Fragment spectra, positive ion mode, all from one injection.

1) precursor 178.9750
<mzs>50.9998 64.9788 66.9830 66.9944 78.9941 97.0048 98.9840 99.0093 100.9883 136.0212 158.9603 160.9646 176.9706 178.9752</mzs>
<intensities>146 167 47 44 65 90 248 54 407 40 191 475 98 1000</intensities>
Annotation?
Losses from the precursor: H2O to 160.9646, HPO3 to 99.0093. RT = 1083 s

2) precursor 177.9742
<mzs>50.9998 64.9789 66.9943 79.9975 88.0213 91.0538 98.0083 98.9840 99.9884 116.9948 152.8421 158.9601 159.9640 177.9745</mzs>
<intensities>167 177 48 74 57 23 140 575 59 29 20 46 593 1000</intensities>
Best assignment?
Ion formula CH7O6P2+; adduct and structure open. The selected precursor is its M+1 isotope peak. RT = 1083 s

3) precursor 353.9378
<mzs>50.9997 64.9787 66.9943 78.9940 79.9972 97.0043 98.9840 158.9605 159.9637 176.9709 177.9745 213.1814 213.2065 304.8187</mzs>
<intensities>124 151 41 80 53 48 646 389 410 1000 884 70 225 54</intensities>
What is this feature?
Likely inorganic or metal-containing ion. Confidence 0.80. RT = 1084 s

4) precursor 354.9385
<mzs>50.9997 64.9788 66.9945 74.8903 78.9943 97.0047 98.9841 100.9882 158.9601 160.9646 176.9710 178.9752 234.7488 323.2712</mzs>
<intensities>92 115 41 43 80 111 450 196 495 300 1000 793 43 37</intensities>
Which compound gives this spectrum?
Likely inorganic or metal-containing ion. Confidence 0.80. RT = 1084 s

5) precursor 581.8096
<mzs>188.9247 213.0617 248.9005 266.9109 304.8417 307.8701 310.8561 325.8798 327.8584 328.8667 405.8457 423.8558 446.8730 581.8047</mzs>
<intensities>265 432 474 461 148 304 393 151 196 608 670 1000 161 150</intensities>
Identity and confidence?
Likely inorganic or metal-containing ion. Confidence 0.80. RT = 1084 s

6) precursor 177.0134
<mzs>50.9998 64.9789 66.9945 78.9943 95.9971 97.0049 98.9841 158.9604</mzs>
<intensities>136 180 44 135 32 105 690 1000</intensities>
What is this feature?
Likely inorganic or metal-containing ion. Confidence 0.80. RT = 1086 s

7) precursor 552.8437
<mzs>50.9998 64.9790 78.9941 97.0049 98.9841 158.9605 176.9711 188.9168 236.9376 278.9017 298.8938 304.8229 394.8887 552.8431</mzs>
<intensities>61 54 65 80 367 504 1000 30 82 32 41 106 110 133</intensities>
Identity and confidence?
Likely inorganic or metal-containing ion. Confidence 0.80. RT = 1087 s

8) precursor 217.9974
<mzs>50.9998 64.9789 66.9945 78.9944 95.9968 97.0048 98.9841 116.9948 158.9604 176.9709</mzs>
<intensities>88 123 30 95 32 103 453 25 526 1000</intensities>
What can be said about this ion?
Tentative composition C3H10NO6P2+. Likely class: Organic phosphonic acids and derivatives. Confidence 0.68. RT = 1090 s.
Fragment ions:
  176.9709 = CH7O6P2+ loss of C2H3N
  158.9604 = CH5O5P2+ loss of C2H5NO
  97.0048 = CH6O3P+

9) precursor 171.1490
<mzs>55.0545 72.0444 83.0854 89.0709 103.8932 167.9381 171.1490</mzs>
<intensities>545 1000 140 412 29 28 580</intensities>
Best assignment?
Likely 3-Cyclohexyl-1,1-dimethylurea, CN(C)C(=O)NC1CCCCC1 (C9H18N2O, [M+H]+). Confidence 0.71. RT = 1090 s.
Fragment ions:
  171.1490 = C9H19N2O+ precursor
  89.0709 = C3H9N2O+ loss of C6H10
  83.0854 = C6H11+ (piece *C1CCCCC1)
  72.0444 = C3H6NO+ loss of C6H13N
  55.0545 = C4H7+
Ranked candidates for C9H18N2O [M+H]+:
  3-Cyclohexyl-1,1-dimethylurea, CN(C)C(=O)NC1CCCCC1 0.71
  not listed 0.29

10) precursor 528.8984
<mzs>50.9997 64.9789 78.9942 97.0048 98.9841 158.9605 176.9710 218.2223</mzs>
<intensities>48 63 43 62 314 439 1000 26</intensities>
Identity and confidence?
Likely inorganic or metal-containing ion. Confidence 0.80. RT = 1091 s

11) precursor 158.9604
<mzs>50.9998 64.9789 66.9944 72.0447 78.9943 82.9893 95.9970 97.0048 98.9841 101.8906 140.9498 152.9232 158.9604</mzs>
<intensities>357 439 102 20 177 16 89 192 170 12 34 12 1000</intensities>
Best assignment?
Tentative composition CH5O5P2+. May be an in-source fragment. Confidence 0.64. RT = 1091 s.
Fragment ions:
  158.9604 = CH5O5P2+ precursor
  140.9498 = CH3O4P2+ loss of H2O

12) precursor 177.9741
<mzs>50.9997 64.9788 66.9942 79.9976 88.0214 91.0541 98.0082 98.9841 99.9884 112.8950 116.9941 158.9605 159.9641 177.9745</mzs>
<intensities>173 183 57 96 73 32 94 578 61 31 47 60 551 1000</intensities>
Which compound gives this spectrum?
Ion formula CH7O6P2+; adduct and structure open. The selected precursor is its M+1 isotope peak. RT = 1093 s

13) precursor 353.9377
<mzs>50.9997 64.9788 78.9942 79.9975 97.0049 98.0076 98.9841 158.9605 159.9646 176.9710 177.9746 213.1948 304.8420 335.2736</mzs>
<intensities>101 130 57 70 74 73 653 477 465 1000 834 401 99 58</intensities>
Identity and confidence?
Likely inorganic or metal-containing ion. Confidence 0.80. RT = 1093 s

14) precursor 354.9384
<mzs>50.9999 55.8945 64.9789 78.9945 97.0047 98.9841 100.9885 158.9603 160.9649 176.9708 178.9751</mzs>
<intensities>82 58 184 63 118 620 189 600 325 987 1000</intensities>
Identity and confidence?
Likely inorganic or metal-containing ion. Confidence 0.80. RT = 1093 s

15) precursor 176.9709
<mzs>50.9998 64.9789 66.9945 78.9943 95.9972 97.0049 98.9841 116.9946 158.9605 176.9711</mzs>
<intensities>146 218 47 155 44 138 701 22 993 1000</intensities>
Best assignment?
Likely Medronic acid, O=P(O)(O)CP(=O)(O)O (CH6O6P2, [M+H]+). Confidence 0.80. RT = 1093 s.
Fragment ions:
  176.9711 = CH7O6P2+ precursor
  158.9605 = CH5O5P2+ loss of H2O
  97.0049 = CH6O3P+ loss of HPO3
Ranked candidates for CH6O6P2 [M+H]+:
  Medronic acid, O=P(O)(O)CP(=O)(O)O 0.80
  not listed 0.20

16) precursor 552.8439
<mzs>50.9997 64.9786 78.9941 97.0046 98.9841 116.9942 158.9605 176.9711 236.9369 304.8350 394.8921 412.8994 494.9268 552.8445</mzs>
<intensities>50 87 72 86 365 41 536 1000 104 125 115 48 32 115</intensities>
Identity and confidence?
Likely inorganic or metal-containing ion. Confidence 0.80. RT = 1097 s

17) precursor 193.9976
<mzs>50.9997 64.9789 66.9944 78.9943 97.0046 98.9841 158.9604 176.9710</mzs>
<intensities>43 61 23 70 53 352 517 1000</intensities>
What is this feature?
Likely Medronic acid, O=P(O)(O)CP(=O)(O)O (CH6O6P2, [M+NH4]+). Confidence 0.80. RT = 1098 s.
Fragment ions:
  176.9710 = CH7O6P2+ loss of NH3
  158.9604 = CH5O5P2+ loss of H2O + NH3
  97.0046 = CH6O3P+ loss of H4NO3P
Ranked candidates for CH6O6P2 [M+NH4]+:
  Medronic acid, O=P(O)(O)CP(=O)(O)O 0.80
  not listed 0.20

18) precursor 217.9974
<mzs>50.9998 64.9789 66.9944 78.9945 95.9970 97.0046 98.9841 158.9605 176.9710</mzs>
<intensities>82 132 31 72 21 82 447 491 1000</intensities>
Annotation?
Tentative composition C3H10NO6P2+. Likely class: Organic phosphonic acids and derivatives. Confidence 0.68. RT = 1099 s.
Fragment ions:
  176.9710 = CH7O6P2+ loss of C2H3N
  158.9605 = CH5O5P2+ loss of C2H5NO
  97.0046 = CH6O3P+

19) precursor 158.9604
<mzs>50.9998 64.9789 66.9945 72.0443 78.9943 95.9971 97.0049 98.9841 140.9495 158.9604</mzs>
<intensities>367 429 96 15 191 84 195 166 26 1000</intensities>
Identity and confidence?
Tentative composition CH5O5P2+. May be an in-source fragment. Confidence 0.64. RT = 1100 s.
Fragment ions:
  158.9604 = CH5O5P2+ precursor
  140.9495 = CH3O4P2+ loss of H2O

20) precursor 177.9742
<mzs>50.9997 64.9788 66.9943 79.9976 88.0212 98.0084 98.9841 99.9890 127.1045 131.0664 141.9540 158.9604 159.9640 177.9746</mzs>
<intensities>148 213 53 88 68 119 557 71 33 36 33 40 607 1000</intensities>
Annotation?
Ion formula CH7O6P2+; adduct and structure open. The selected precursor is its M+1 isotope peak. RT = 1102 s

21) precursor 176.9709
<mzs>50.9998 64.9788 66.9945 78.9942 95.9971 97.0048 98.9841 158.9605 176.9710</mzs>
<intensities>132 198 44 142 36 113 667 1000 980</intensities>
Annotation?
Likely Medronic acid, O=P(O)(O)CP(=O)(O)O (CH6O6P2, [M+H]+). Confidence 0.80. RT = 1102 s.
Fragment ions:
  176.9710 = CH7O6P2+ precursor
  158.9605 = CH5O5P2+ loss of H2O
  97.0048 = CH6O3P+ loss of HPO3
Ranked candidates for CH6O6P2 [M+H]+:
  Medronic acid, O=P(O)(O)CP(=O)(O)O 0.80
  not listed 0.20

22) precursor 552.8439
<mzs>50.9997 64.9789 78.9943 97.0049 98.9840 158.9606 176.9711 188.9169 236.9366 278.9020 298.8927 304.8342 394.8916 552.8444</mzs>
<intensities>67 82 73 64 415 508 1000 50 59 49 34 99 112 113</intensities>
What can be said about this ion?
Likely inorganic or metal-containing ion. Confidence 0.80. RT = 1105 s

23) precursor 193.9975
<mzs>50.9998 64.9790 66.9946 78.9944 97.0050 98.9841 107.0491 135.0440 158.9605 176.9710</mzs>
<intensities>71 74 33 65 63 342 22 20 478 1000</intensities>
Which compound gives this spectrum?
Likely Medronic acid, O=P(O)(O)CP(=O)(O)O (CH6O6P2, [M+NH4]+). Likely class: Organic phosphonic acids and derivatives. Confidence 0.79. RT = 1107 s.
Fragment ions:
  176.9710 = CH7O6P2+ loss of NH3
  158.9605 = CH5O5P2+ loss of H2O + NH3
  97.0050 = CH6O3P+ loss of H4NO3P
Ranked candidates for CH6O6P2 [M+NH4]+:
  Medronic acid, O=P(O)(O)CP(=O)(O)O 0.79
  not listed 0.21

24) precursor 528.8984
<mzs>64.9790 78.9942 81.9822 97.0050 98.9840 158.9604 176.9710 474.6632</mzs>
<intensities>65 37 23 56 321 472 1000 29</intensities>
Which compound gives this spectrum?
Likely inorganic or metal-containing ion. Confidence 0.80. RT = 1108 s

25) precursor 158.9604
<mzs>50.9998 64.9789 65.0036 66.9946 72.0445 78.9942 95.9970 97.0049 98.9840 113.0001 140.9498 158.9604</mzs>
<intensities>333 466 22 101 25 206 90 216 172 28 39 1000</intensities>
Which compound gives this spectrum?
Tentative composition CH5O5P2+. May be an in-source fragment. Confidence 0.64. RT = 1109 s.
Fragment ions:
  158.9604 = CH5O5P2+ precursor
  140.9498 = CH3O4P2+ loss of H2O

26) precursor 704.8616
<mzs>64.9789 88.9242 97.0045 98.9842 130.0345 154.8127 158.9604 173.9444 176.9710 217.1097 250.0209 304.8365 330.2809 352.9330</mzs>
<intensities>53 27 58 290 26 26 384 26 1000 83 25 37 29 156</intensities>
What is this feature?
Tentative formulas, best first: C14H17BrCl2KN2O19+ (score 0.60, explains 85%). If right, neutral C14H17BrCl2N2O19, [M+K]+. RT = 1110 s

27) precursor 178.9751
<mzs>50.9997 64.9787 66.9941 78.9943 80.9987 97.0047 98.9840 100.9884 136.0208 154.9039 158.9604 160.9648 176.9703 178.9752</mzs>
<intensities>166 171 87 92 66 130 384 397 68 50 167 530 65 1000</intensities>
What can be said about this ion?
Losses from the precursor: H2O to 160.9648, H3PO4 to 80.9987. RT = 1110 s

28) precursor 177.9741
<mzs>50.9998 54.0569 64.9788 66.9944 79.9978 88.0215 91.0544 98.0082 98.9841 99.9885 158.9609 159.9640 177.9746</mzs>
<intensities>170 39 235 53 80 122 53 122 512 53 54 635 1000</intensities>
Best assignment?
Ion formula CH7O6P2+; adduct and structure open. The selected precursor is its M+1 isotope peak. RT = 1111 s

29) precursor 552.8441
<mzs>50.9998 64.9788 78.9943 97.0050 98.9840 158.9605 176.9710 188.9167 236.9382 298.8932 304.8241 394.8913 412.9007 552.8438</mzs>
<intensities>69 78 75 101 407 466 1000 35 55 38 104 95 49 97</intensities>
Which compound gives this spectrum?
Likely inorganic or metal-containing ion. Confidence 0.80. RT = 1114 s

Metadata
Acquired on: Q Exactive
Method: positive mode, MS2
Run type: pooled QC
Project: "BeerOmics" Cold Spring Harbor metabolomics course
Accession: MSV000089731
